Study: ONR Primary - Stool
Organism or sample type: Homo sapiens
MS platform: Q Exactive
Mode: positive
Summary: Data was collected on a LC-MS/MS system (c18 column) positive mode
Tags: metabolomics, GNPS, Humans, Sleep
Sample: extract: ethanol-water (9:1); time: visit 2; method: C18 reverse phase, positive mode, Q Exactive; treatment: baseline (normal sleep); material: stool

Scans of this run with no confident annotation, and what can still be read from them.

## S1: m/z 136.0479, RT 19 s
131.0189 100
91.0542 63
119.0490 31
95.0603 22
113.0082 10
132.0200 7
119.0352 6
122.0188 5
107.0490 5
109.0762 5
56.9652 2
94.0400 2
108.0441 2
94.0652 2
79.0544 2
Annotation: No confident match or formula.

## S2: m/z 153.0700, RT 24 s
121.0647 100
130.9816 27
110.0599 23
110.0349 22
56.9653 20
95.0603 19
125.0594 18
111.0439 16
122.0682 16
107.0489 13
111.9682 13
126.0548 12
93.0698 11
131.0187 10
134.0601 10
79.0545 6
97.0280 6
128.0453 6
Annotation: Unassigned.

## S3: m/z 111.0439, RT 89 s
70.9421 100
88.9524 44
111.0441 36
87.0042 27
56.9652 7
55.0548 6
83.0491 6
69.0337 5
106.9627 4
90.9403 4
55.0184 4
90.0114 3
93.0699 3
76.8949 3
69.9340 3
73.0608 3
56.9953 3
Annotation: Likely formula C6H6O2 ([M+H]+, ion C6H7O2+). Much of the strong signal is not assigned to this ion.

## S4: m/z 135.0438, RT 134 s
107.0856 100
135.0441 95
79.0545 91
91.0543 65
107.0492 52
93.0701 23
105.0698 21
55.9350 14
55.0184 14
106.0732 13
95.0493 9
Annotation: Composition C8H7O2+; not identified further. (p = 1.00).
Chance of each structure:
Phthalide, O=C1OCc2ccccc21 as [M+H]+ (0.33)
Mandelic acid, O=C(O)C(O)c1ccccc1 as [M+H-H2O]+ (0.04)
Phthalaldehyde, O=Cc1ccccc1C=O as [M+H]+ (0.03)
none of these (0.60)
Fragment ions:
55.0184: C3H3O+ loss of C5H4O
79.0545: C6H7+ loss of C2O2
91.0543: C7H7+ loss of CO2
107.0492: C7H7O+ loss of CO
135.0441: C8H7O2+ (precursor)

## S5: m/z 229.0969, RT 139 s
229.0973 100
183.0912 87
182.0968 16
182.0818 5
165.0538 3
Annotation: Likely formula C13H12N2O2 ([M+H]+, ion C13H13N2O2+). (p = 0.90).
Fragment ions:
183.0912: C12H11N2+ loss of CH2O2
229.0973: C13H13N2O2+ (precursor)

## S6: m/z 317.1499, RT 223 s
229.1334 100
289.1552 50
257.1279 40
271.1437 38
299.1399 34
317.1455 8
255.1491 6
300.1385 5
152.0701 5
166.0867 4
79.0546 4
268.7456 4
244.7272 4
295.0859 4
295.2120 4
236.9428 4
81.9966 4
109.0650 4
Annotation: Likely formula C17H20N2O4 ([M+H]+, ion C17H21N2O4+). Class: Tetrapyrroles and derivatives. (p = 0.84).
Chance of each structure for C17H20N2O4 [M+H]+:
CCC1=C(C)C(=O)NC1=Cc1[nH]c(C=O)c(CCC(=O)O)c1C (in silico) (0.11)
CCC1=C(C)C(=Cc2[nH]c(C=O)c(CCC(=O)O)c2C)NC1=O (in silico) (0.05)
none of these (0.84)
Fragment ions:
152.0701: C8H10NO2+
166.0867: C9H12NO2+
229.1334: C14H17N2O+ loss of C3H4O3
255.1491: C16H19N2O+ loss of CH2O3
257.1279: C15H17N2O2+ loss of C2H4O2
271.1437: C16H19N2O2+ loss of CH2O2
289.1552: C16H21N2O3+ loss of CO
299.1399: C17H19N2O3+ loss of H2O

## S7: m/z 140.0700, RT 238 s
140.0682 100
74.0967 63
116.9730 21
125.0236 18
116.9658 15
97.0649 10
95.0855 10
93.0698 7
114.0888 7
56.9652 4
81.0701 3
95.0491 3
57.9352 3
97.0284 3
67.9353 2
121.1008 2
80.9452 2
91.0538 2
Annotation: Mass differences fit HNCO to 97.0649. Small ions: 97.0649 C6H9O+, 93.0698 C7H9+, 81.0701 C6H9+, 74.0967 C4H12N+.

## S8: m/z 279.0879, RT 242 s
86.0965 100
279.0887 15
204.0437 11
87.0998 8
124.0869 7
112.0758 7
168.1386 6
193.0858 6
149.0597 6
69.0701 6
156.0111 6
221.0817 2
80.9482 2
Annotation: Small ions: 124.0869 C6H10N3+, 112.0758 C6H10NO+, 86.0965 C5H12N+, 69.0701 C5H9+. Commonly read as 86.0965 (leucine or isoleucine immonium), though other structures fit.

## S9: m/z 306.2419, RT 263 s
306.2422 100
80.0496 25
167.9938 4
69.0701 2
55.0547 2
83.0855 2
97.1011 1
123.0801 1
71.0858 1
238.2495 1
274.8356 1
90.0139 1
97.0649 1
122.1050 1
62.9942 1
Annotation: Likely formula C19H32NO2 ([M]+, ion C19H32NO2+). (p = 0.77).
Chance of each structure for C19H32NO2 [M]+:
14-pyridin-1-ium-1-yltetradecanoic acid, O=C(O)CCCCCCCCCCCCC[n+]1ccccc1 (0.50)
none of these (0.50)
Fragment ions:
55.0547: C4H7+
69.0701: C5H9+
71.0858: C5H11+
80.0496: C5H6N+
83.0855: C6H11+
97.1011: C7H13+
123.0801: C8H11O+
306.2422: C19H32NO2+ (precursor)

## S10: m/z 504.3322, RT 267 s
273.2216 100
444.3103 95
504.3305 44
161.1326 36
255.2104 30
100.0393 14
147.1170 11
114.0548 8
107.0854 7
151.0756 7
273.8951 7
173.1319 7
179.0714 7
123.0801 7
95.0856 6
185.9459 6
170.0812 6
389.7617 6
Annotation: Likely formula C29H45NO6 ([M+H]+, ion C29H46NO6+). Class: Steroids and steroid derivatives. (p = 0.85).
Chance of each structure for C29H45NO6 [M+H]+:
CC(=O)OC1CC(C(=O)O)CNC12OC1CC3C4CCC5CC(O)CCC5(C)C4CCC3(C)C1C2C (in silico) (0.11)
none of these (0.89)
Fragment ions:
95.0856: C7H11+
100.0393: C4H6NO2+
107.0854: C8H11+
114.0548: C5H8NO2+
123.0801: C8H11O+
147.1170: C11H15+
151.0756: C9H11O2+
161.1326: C12H17+
170.0812: C8H12NO3+
173.1319: C13H17+
255.2104: C19H27+
273.2216: C19H29O+
444.3103: C27H42NO4+ loss of C2H4O2
504.3305: C29H46NO6+ (precursor)

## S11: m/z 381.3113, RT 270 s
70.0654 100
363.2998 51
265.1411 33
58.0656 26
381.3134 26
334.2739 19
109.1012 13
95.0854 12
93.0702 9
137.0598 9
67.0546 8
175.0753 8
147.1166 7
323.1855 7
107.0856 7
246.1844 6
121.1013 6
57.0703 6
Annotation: Likely formula C22H40N2O3 ([M+H]+, ion C22H41N2O3+). (p = 0.78).
Fragment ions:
57.0703: C4H9+
58.0656: C3H8N+
67.0546: C5H7+
70.0654: C4H8N+
93.0702: C7H9+
95.0854: C7H11+
107.0856: C8H11+
109.1012: C8H13+
121.1013: C9H13+
137.0598: C8H9O2+
147.1166: C11H15+
175.0753: C11H11O2+
334.2739: C21H36NO2+ loss of CH5NO
363.2998: C22H39N2O2+ loss of H2O
381.3134: C22H41N2O3+ (precursor)

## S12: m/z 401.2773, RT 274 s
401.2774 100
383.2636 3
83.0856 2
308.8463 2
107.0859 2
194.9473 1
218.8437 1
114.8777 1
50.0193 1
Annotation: Tentative composition C22H38N2NaO3+. This ion alone may not settle the call.

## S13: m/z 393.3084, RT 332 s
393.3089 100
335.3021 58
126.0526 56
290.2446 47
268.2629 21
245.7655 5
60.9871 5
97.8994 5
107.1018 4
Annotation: [M+Na]+ of C21H42N2O3; probably Myristamidopropyl betaine, CCCCCCCCCCCCCC(=O)NCCC[N+](C)(C)CC(=O)[O-] or a near isomer. Class: Carboxylic acids and derivatives. (p = 0.74).
Chance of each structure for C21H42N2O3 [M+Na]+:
Myristamidopropyl betaine, CCCCCCCCCCCCCC(=O)NCCC[N+](C)(C)CC(=O)[O-] (0.74)
none of these (0.26)
Fragment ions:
126.0526: C4H9NNaO2+
268.2629: C17H34NO+
290.2446: C17H33NNaO+
335.3021: C19H40N2NaO+ loss of C2H2O2
393.3089: C21H42N2NaO3+ (precursor)

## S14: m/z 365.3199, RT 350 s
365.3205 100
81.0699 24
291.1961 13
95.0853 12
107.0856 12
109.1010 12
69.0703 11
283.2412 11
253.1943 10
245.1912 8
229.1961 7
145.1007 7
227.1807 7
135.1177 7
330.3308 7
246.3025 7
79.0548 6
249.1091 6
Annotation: Tentative composition C27H41+. (p = 0.70).
Chance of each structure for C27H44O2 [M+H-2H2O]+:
alfacalcidol, C=C1C(=CC=C2CCCC3(C)C2CCC3C(C)CCCC(C)C)CC(O)CC1O (0.32)
Calcidiol, C=C1CCC(O)CC1=CC=C1CCCC2(C)C1CCC2C(C)CCCC(C)(C)O (0.04)
none of these (0.64)
Fragment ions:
69.0703: C5H9+
79.0548: C6H7+
81.0699: C6H9+
95.0853: C7H11+
107.0856: C8H11+
109.1010: C8H13+
135.1177: C10H15+
145.1007: C11H13+
253.1943: C19H25+
283.2412: C21H31+ loss of C6H10
365.3205: C27H41+ (precursor)

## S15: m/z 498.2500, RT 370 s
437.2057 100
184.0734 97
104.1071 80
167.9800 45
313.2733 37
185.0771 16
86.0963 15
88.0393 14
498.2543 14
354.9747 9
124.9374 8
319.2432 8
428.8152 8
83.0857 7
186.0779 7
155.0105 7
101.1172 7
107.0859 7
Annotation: Small ions: 107.0859 C8H11+, 104.1071 C5H14NO+, 88.0393 C3H6NO2+, 86.0963 C5H12N+, 83.0857 C6H11+. Commonly read as 104.1071 (choline), though other structures fit.

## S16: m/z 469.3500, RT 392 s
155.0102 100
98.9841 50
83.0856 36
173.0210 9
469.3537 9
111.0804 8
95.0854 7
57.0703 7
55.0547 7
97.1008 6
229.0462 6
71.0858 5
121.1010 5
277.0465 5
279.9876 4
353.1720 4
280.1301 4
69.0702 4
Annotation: Small ions: 111.0804 C7H11O+, 97.1008 C7H13+, 95.0854 C7H11+, 83.0856 C6H11+, 57.0703 C4H9+, 55.0547 C4H7+.

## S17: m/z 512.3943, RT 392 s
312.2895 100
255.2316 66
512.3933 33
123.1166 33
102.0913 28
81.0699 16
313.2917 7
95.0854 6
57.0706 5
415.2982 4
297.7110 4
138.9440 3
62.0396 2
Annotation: Likely formula C29H53NO6 ([M+H]+, ion C29H54NO6+). (p = 0.77).
Chance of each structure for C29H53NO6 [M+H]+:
CCCCCCCCCCCCCC(=O)OCCN1C(C)(C)CC(OC(=O)CCC(=O)O)CC1(C)C (in silico) (0.17)
none of these (0.83)
Fragment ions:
57.0706: C4H9+
81.0699: C6H9+
95.0854: C7H11+
102.0913: C5H12NO+
123.1166: C9H15+
255.2316: C16H31O2+
312.2895: C19H38NO2+
512.3933: C29H54NO6+ (precursor)

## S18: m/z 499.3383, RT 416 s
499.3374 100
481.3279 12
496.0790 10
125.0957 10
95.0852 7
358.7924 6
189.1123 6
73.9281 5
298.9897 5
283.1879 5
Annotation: Tentative composition C29H48NaO5+. This scan alone may not settle the call. (p = 0.76).
Fragment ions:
95.0852: C7H11+
125.0957: C8H13O+
189.1123: C9H17O4+
283.1879: C14H28NaO4+
481.3279: C29H46NaO4+ loss of H2O
499.3374: C29H48NaO5+ (precursor)

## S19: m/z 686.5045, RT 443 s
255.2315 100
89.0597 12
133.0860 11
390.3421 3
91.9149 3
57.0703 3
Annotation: [M+NH4]+ of C34H68O12; a weak lead is CCCCCCCCCCCCCC(=O)OCCOCCOCCOCCOCCOCCOCCOCCOCCOCCO or something close to it. Class: Fatty Acyls. (p = 0.61).
Chance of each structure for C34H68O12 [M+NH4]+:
CCCCCCCCCCCCCC(=O)OCCOCCOCCOCCOCCOCCOCCOCCOCCOCCO (0.61)
none of these (0.39)
Fragment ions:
89.0597: C4H9O2+
133.0860: C6H13O3+
255.2315: C16H31O2+

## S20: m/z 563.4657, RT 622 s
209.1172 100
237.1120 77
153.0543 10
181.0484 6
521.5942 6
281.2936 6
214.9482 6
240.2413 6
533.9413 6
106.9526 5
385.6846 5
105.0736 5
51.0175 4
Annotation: Tentative formulas, best first: C35H63O5+, score 0.63. If right, neutral C35H62O5, [M+H]+. Assuming C35H63O5+: peaks explained: 237.1120 C13H17O4+, 209.1172 C12H17O3+, 153.0543 C8H9O3+.
